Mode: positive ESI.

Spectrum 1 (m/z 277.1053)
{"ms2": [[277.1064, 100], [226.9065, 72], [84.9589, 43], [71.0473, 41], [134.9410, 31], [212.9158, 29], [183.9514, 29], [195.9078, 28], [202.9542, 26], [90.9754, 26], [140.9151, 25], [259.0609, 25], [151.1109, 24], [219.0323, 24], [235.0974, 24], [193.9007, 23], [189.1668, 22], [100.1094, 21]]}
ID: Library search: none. No confident formula. Observed at 8.1 min.

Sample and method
Species: Mus musculus
Acquired on: 6545 Q-TOF LC/MS
Extract: chloroform-methanol-water (1:3:1)
Material: bronchoalveolar lavage fluid
Health: ARDS
Latitude and longitude as deposited: 40.00 N, 83.02 W
Treatment: ARDS, sham treatment
Study: Untargeted metabolomics of mice BALF (treatment of ARDS with EVs) (POS mode 1E4 1E3)
Tags: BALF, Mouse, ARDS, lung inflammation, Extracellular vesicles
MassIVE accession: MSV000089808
